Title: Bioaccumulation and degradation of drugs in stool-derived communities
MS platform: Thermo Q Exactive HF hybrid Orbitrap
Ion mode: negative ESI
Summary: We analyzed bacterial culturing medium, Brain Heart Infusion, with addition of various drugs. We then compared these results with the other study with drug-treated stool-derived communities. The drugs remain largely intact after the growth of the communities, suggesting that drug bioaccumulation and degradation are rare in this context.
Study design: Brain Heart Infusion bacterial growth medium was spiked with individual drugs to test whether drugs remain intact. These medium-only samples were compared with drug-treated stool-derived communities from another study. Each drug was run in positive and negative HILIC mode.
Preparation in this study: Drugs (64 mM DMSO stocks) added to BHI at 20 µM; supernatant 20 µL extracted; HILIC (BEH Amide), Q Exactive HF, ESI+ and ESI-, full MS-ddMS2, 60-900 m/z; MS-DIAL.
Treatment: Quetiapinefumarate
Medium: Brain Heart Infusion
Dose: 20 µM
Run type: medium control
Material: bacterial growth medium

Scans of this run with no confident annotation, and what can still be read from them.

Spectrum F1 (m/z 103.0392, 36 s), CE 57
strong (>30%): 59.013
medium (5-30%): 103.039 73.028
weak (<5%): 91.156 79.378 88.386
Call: Composition C4H7O3-; not identified further. Estimated probability 1.00.
Annotated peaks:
59.013 C2H3O2- loss of C2H4O
73.028 C3H5O2- loss of CH2O
103.039 precursor

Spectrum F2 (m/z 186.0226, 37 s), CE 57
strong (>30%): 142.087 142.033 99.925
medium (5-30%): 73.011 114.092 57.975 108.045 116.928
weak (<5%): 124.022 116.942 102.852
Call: Ion formula probably C7H8NO3S-. Much of the strong signal is not assigned to this ion. The spectrum may be mixed.

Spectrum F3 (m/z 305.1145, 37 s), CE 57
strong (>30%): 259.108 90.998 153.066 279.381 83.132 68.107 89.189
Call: Ion formula probably C15H17N2O5-. Much of the strong signal is not assigned to this ion.

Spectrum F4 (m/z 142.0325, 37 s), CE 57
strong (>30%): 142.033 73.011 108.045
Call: Ion formula probably C6H8NOS-. Estimated probability 0.71.
Annotated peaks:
73.011 C3H5S- loss of C3H3NO
108.045 C6H6NO- loss of H2S
142.033 precursor

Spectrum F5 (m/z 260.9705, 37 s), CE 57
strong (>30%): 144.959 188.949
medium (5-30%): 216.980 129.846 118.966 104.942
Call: Likely inorganic or metal-containing ion. Estimated probability 0.80.

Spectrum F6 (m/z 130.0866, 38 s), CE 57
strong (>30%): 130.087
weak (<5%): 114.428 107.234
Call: Composition C6H12NO2-; not identified further. Possibly formed in the source.

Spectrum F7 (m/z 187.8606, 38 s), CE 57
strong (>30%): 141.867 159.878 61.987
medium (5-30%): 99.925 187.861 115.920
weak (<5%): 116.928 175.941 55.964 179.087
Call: Likely inorganic or metal-containing ion. Estimated probability 0.80.

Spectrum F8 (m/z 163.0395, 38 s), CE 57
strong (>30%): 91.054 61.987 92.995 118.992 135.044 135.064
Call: Composition C9H7O3-; not identified further.

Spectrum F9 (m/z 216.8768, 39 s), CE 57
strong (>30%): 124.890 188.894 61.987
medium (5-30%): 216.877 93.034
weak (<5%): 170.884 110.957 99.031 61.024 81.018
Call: Likely inorganic or metal-containing ion. Estimated probability 0.80.

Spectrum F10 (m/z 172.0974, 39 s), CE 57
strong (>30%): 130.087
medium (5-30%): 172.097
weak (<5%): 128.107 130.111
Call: Tentatively N-acetyl-l-leucine, CC(=O)NC(CC(C)C)C(=O)O or a related isomer (C8H15NO3, [M-H]-). Class: Carboxylic acids and derivatives. Estimated probability 0.51.
Ranked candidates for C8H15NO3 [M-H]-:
N-acetyl-l-leucine, CC(=O)NC(CC(C)C)C(=O)O (51%)
N-Acetyl-allo-isoleucine, CCC(C)C(NC(C)=O)C(=O)O (9%)
N-acetyl-d-norleucine, CCCCC(NC(C)=O)C(=O)O (3%)
other (37%)
Annotated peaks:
130.087 C6H12NO2- loss of C2H2O
172.097 precursor

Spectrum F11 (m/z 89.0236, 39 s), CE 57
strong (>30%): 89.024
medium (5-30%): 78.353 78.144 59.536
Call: Composition C3H5O3-; not identified further. This scan alone may not settle the call.

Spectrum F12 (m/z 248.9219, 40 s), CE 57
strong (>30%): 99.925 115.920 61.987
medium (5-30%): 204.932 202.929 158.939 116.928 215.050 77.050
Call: Likely inorganic or metal-containing ion. Estimated probability 0.80.

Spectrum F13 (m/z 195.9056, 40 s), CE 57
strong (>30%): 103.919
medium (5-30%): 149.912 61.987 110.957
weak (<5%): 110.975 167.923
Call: Likely inorganic or metal-containing ion. Estimated probability 0.80.

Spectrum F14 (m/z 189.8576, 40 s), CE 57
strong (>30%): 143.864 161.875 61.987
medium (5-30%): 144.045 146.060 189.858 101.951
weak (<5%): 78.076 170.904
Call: Likely inorganic or metal-containing ion. This scan alone may not settle the call. Estimated probability 0.78.

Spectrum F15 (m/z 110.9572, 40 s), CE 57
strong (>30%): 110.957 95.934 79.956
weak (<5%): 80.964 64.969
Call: Tentatively (sulfanylsulfonyl)methane, CS(=O)(=O)S (CH4O2S2, [M-H]-). Class: Sulfonyls. Estimated probability 0.53.
Ranked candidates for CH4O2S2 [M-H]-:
(sulfanylsulfonyl)methane, CS(=O)(=O)S (53%)
sulfinosulfanylmethane, CSS(=O)O (14%)
other (33%)

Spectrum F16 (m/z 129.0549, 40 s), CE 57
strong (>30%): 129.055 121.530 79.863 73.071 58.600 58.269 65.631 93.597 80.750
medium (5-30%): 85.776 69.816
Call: Composition C6H9O3-; not identified further. This scan alone may not settle the call. Much of the strong signal is not assigned to this ion.

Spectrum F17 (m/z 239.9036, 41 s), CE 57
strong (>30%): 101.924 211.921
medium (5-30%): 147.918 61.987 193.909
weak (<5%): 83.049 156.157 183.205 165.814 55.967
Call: Likely inorganic or metal-containing ion. Estimated probability 0.80.

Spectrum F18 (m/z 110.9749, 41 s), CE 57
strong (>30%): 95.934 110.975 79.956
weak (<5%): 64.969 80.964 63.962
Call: Likely inorganic or metal-containing ion. Estimated probability 0.80. The spectrum may be mixed.

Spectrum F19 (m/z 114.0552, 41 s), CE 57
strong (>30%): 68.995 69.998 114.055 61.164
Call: Ion C5H8NO2-, likely [M-H]- of C5H9NO2; structure open. Much of the strong signal is not assigned to this ion.

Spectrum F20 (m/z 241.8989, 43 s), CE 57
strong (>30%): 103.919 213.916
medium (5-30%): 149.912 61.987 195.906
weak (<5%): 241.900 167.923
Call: Likely inorganic or metal-containing ion. Estimated probability 0.80.

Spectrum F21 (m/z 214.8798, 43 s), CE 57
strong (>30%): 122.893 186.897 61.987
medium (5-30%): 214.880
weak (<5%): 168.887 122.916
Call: Likely inorganic or metal-containing ion. Estimated probability 0.80.

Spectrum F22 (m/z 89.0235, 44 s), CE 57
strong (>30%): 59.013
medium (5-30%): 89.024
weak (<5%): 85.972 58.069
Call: Ion formula probably C3H5O3-. Estimated probability 0.54.
Ranked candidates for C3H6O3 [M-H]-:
3-hydroxypropionic acid, O=C(O)CCO (20%)
Methoxyacetic acid, COCC(=O)O (3%)
other (77%)
Annotated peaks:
59.013 C2H3O2- loss of CH2O
89.024 precursor
